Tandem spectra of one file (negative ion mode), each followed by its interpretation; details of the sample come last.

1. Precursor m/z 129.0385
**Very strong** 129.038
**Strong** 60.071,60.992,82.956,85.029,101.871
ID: Best ion formula, uncertain: C5H6NO3-. The selected precursor is its M+1 isotope peak. The spectrum may be mixed. Observed at 128 s. Collision energy 35.

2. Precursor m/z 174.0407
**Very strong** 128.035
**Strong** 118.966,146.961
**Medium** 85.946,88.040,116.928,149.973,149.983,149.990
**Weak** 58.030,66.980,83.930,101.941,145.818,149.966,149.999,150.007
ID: Ion formula C6H8NO5-; adduct and structure open. Some main peaks are unassigned, so the spectrum may be mixed. Observed at 129 s. Collision energy 35.

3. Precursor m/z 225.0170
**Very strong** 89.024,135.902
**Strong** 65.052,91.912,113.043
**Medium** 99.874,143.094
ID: Reads as inorganic or metal-containing ion. (p = 0.80). Observed at 130 s. Collision energy 35.

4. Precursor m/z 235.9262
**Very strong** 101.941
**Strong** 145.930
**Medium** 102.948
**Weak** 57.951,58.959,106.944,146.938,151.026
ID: Reads as inorganic or metal-containing ion. (p = 0.80). Observed at 130 s. Collision energy 35.

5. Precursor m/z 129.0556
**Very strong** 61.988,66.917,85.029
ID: Best ion formula, uncertain: C6H9O3-. The spectrum may be mixed. Observed at 130 s. Collision energy 35.

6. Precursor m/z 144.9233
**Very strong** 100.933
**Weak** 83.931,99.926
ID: Reads as inorganic or metal-containing ion. (p = 0.80). Observed at 130 s. Collision energy 35.

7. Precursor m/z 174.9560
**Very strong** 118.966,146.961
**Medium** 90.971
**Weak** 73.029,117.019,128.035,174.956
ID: Reads as calcium adduct ion (CaC3H3O6-). (p = 0.89). Observed at 131 s. Collision energy 35.

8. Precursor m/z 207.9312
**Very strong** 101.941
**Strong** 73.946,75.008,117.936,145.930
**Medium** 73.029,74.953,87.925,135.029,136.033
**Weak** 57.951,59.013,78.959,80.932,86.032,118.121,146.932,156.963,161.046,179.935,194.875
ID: Reads as inorganic or metal-containing ion. (p = 0.80). Observed at 131 s. Collision energy 35.

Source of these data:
Sample origin: Homo sapiens
Instrument: Thermo Fusion Tribrid Orbitrap
Preparation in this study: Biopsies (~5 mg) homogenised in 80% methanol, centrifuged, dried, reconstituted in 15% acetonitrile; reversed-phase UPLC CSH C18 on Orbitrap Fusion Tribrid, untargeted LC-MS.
Clinical group: ulcerative colitis
Treatment: before FMT-AID
Material: colon biopsy
Sample: chromatography: Reversed phase; ACQUITY UPLC CSH C18 (100 x 1 mm, 1.7 um); sample source: Biopsy
Data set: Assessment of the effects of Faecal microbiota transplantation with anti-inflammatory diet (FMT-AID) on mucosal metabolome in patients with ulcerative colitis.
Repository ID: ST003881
